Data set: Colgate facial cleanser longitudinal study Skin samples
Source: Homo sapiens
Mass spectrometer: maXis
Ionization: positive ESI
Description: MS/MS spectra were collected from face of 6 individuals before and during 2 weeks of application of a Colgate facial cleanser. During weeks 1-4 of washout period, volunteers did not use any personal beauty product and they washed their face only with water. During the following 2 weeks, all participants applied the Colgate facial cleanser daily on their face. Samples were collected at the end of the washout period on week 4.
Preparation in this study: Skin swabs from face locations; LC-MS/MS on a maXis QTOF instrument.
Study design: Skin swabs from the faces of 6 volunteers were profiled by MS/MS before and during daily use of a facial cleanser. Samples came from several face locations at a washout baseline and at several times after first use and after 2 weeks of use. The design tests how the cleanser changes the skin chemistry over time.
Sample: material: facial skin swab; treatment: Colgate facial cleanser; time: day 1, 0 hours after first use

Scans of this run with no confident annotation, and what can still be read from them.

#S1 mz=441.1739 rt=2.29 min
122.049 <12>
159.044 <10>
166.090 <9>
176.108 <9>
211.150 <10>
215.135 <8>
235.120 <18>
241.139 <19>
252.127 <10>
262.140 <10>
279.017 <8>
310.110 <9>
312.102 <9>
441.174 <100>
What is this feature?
Unassigned.

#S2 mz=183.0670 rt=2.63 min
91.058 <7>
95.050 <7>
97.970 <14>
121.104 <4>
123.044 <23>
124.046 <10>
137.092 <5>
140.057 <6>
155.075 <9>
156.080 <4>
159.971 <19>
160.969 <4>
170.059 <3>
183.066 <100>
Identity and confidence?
Low-mass fragments fit 95.050 C6H7O+.

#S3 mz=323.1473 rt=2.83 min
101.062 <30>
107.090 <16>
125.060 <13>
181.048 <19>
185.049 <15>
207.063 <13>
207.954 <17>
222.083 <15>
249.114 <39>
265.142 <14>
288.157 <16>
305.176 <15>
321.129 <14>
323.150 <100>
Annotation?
Low-mass fragments fit 125.060 C7H9O2+.

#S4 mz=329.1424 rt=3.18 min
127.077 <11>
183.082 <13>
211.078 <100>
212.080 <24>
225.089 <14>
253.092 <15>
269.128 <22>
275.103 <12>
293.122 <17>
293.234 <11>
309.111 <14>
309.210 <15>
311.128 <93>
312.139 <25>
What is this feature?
Neutral losses: 2 H2O to 293.122.

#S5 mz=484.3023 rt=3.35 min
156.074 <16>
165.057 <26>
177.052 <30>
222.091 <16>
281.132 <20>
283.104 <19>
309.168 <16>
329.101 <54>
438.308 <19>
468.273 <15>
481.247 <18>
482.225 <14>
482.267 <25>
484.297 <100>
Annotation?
No annotation.

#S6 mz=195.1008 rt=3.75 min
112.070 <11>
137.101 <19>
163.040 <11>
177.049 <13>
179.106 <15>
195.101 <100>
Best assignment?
Tentative composition C11H15O3+.

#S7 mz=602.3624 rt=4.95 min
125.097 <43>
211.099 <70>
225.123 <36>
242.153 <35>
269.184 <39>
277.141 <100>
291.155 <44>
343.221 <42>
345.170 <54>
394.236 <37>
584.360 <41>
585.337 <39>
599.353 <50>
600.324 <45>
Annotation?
Neutral losses: NH3 to 585.337. Low-mass fragments fit 125.097 C8H13O+.

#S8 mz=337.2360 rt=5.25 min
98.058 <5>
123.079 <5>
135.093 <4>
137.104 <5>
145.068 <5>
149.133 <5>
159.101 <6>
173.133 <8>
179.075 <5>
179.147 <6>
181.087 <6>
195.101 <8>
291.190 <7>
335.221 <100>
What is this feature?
Tentative composition C20H33O4+.

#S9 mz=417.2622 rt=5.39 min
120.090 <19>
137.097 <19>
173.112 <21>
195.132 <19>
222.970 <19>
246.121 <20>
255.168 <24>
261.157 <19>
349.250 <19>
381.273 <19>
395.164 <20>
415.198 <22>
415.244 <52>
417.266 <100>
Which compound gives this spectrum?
Low-mass fragments fit 137.097 C9H13O+.

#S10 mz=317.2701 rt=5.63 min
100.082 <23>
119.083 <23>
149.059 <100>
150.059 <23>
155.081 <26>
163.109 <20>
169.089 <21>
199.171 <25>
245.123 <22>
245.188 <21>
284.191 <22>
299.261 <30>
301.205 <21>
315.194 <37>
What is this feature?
The ion is C18H37O4+. A better scan would help confirm this. Much of the strong signal is not assigned to this ion.

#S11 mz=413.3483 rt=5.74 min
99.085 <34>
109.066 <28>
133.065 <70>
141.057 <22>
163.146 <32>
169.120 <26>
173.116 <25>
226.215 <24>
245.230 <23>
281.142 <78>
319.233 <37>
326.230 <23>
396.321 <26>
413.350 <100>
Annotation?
Neutral losses: NH3 to 396.321.

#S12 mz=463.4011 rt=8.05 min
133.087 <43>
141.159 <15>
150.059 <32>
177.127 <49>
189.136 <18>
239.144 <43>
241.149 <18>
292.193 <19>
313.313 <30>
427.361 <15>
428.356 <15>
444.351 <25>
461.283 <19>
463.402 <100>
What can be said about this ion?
Tentative composition C26H55O6+. A better scan would help confirm this.
